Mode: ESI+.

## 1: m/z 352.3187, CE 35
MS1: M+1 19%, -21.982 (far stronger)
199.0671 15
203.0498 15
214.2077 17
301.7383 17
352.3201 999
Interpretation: The ion is C20H43NNaO2+. This ion alone may not settle the call. It comes off at 606 s.

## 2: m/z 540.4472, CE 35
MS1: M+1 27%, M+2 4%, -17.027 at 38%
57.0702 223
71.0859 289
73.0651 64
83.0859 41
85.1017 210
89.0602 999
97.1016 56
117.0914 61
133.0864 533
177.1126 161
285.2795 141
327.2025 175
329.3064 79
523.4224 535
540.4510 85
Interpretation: Tentatively CCCCCCCCCCCCCCOCCOCCOCCOCCOCCOCCOCCO or a related isomer (C28H58O8, [M+NH4]+). Confidence 0.51. It comes off at 606 s.
Peak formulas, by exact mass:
540.4510 C28H62NO8+ precursor
523.4224 C28H59O8+ (loss of NH3)
327.2025 C14H31O8+
285.2795 C18H37O2+
117.0914 C6H13O2+
97.1016 C7H13+
85.1017 C6H13+
83.0859 C6H11+
73.0651 C4H9O+
71.0859 C5H11+
57.0702 C4H9+
Chance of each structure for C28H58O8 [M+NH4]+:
CCCCCCCCCCCCCCOCCOCCOCCOCCOCCOCCOCCO (0.51)
something else (0.49)

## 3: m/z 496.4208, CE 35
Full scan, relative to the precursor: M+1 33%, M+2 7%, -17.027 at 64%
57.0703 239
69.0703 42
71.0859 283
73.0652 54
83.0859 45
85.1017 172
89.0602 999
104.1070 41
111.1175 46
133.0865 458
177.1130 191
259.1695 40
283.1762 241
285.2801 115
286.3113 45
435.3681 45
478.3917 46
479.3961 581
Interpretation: Tentatively 3,6,9,12,15,18-Hexaoxadotriacontan-1-ol, CCCCCCCCCCCCCCOCCOCCOCCOCCOCCOCCO or a related isomer (C26H54O7, [M+NH4]+). Confidence 0.57. It comes off at 606 s.
Peak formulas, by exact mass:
479.3961 C26H55O7+ (loss of NH3)
286.3113 C18H40NO+
283.1762 C12H27O7+
111.1175 C8H15+
85.1017 C6H13+
83.0859 C6H11+
73.0652 C4H9O+
71.0859 C5H11+
69.0703 C5H9+
57.0703 C4H9+
Chance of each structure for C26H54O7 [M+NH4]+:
3,6,9,12,15,18-Hexaoxadotriacontan-1-ol, CCCCCCCCCCCCCCOCCOCCOCCOCCOCCOCCO (0.57)
something else (0.43)

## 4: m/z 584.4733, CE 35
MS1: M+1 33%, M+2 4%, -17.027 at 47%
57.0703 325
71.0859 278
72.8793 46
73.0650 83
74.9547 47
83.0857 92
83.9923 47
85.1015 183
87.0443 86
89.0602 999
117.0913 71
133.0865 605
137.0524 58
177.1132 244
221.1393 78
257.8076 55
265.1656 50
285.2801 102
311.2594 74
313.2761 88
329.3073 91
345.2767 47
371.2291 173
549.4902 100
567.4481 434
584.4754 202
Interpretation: Tentatively CCCCCCCCCCCCCCOCCOCCOCCOCCOCCOCCOCCOCCO or a related isomer (C30H62O9, [M+NH4]+). Confidence 0.69. It comes off at 606 s.
Peak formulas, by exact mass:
584.4754 C30H66NO9+ precursor
567.4481 C30H63O9+ (loss of NH3)
371.2291 C16H35O9+
313.2761 C19H37O3+
311.2594 C19H35O3+
285.2801 C18H37O2+
265.1656 C12H25O6+
221.1393 C10H21O5+
177.1132 C8H17O4+
133.0865 C6H13O3+
117.0913 C6H13O2+
89.0602 C4H9O2+
87.0443 C4H7O2+
85.1015 C6H13+
83.0857 C6H11+
73.0650 C4H9O+
71.0859 C5H11+
57.0703 C4H9+
Chance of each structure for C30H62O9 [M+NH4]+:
CCCCCCCCCCCCCCOCCOCCOCCOCCOCCOCCOCCOCCO (0.69)
something else (0.31)

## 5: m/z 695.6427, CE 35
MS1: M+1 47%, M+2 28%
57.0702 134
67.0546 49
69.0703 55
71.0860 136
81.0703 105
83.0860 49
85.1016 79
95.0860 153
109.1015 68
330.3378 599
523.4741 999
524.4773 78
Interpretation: Small ions: 109.1015 C8H13+, 95.0860 C7H11+, 85.1016 C6H13+, 81.0703 C6H9+, 71.0860 C5H11+, 69.0703 C5H9+, 57.0702 C4H9+. It comes off at 606 s.

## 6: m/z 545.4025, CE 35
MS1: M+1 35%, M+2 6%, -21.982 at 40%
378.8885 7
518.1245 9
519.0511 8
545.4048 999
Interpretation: The ion is C28H58NaO8+. This ion alone may not settle the call. It comes off at 606 s.

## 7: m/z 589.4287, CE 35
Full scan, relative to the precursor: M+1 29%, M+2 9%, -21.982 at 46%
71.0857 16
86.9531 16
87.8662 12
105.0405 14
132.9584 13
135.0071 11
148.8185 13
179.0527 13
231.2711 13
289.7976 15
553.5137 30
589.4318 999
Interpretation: The ion is C30H62NaO9+. This ion alone may not settle the call. It comes off at 607 s.

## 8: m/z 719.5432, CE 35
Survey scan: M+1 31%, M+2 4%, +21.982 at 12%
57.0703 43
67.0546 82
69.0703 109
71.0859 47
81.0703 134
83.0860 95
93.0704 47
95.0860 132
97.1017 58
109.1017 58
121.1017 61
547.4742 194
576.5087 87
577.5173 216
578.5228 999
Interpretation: Ion formula probably C39H77NO8P+. The selected precursor is its M+1 isotope peak. Confidence 0.70. It comes off at 608 s.

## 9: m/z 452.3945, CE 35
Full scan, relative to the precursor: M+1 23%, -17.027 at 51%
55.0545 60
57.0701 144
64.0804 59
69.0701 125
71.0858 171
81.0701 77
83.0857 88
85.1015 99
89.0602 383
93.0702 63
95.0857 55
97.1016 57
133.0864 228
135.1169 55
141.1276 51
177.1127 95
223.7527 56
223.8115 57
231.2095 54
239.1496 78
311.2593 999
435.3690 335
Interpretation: Ion formula probably C24H54NO6+. Confidence 0.83. It comes off at 608 s.
Peak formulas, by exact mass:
435.3690 C24H51O6+ (loss of NH3)
239.1496 C10H23O6+
141.1276 C9H17O+
135.1169 C10H15+
97.1016 C7H13+
95.0857 C7H11+
93.0702 C7H9+
85.1015 C6H13+
83.0857 C6H11+
81.0701 C6H9+
71.0858 C5H11+
69.0701 C5H9+
57.0701 C4H9+
55.0545 C4H7+

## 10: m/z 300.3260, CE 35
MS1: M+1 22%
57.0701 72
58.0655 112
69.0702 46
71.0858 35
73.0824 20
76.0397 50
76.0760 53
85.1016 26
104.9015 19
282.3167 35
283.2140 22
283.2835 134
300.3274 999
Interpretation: C19H42NO+; most likely C19H41NO as [M+H]+. No structure assigned. Confidence 0.94. It comes off at 608 s.
Peak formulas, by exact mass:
300.3274 C19H42NO+ precursor
282.3167 C19H40N+ (loss of H2O)
85.1016 C6H13+
76.0760 C3H10NO+
71.0858 C5H11+
69.0702 C5H9+
58.0655 C3H8N+
57.0701 C4H9+

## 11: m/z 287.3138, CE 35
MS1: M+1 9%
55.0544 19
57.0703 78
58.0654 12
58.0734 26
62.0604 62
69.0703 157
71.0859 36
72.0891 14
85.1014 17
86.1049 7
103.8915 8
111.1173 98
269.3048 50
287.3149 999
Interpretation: The ion is C18H40NO+. The selected precursor is its M+1 isotope peak. Confidence 0.96. It comes off at 609 s.

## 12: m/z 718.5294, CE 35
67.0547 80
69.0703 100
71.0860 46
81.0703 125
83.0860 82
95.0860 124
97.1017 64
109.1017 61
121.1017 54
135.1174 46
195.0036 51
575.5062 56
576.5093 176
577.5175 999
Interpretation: Small ions: 121.1017 C9H13+, 109.1017 C8H13+, 97.1017 C7H13+, 95.0860 C7H11+, 83.0860 C6H11+, 81.0703 C6H9+, 69.0703 C5H9+, 67.0547 C5H7+. The spectrum may be mixed. It comes off at 609 s.

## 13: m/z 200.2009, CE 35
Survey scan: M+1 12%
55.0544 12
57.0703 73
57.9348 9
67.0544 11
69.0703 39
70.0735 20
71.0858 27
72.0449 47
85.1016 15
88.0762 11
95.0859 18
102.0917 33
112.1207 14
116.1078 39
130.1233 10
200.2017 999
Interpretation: Likely N,N-Dimethyldecanamide, CCCCCCCCCC(=O)N(C)C (C12H25NO, [M+H]+). Confidence 0.76. It comes off at 610 s.
Peak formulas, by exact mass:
200.2017 C12H26NO+ precursor
130.1233 C7H16NO+ (piece *CCCCC(=O)N(C)C)
116.1078 C6H14NO+ (piece *CCCC(=O)N(C)C)
102.0917 C5H12NO+ (piece *CCC(=O)N(C)C)
95.0859 C7H11+ (loss of C5H15NO)
88.0762 C4H10NO+ (piece *CC(=O)N(C)C)
85.1016 C6H13+ (piece *CCCCCC)
72.0449 C3H6NO+ (loss of C9H20)
71.0858 C5H11+ (piece *CCCCC)
69.0703 C5H9+ (loss of C7H17NO)
67.0544 C5H7+ (loss of C7H19NO)
57.0703 C4H9+ (piece *CCCC)
55.0544 C4H7+ (loss of C8H19NO)
Chance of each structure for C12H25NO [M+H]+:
N,N-Dimethyldecanamide, CCCCCCCCCC(=O)N(C)C (0.76)
something else (0.24)

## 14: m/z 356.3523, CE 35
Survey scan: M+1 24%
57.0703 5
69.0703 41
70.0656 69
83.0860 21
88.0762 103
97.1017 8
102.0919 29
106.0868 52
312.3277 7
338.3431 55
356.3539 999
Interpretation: Likely n-oleyldiethanolamine, CCCCCCCCC=CCCCCCCCCN(CCO)CCO or a close isomer (C22H45NO2, [M+H]+). Confidence 0.72. It comes off at 610 s.
Peak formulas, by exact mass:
356.3539 C22H46NO2+ precursor
338.3431 C22H44NO+ (loss of H2O)
312.3277 C20H42NO+ (loss of C2H4O)
106.0868 C4H12NO2+
102.0919 C5H12NO+
97.1017 C7H13+
88.0762 C4H10NO+
83.0860 C6H11+
70.0656 C4H8N+
69.0703 C5H9+
57.0703 C4H9+
Chance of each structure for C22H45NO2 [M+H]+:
n-oleyldiethanolamine, CCCCCCCCC=CCCCCCCCCN(CCO)CCO (0.72)
something else (0.28)

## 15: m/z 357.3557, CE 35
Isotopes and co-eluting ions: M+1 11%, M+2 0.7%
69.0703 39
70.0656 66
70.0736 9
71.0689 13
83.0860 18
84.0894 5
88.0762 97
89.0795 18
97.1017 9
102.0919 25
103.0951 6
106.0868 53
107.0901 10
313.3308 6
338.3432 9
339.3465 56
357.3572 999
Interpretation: Tentatively n-oleyldiethanolamine, CCCCCCCCC=CCCCCCCCCN(CCO)CCO or a related isomer (C22H45NO2, [M+H]+). The selected precursor is its M+1 isotope peak. Confidence 0.67. It comes off at 610 s.

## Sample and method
Organism or sample type: Vibrio cholerae
Mass spectrometer: Thermo Fusion Orbitrap
Run details: strain: N16961 background; material: bacterial cells; method: rp pos; factor: mutanat; sample source: Bacterial origin
Data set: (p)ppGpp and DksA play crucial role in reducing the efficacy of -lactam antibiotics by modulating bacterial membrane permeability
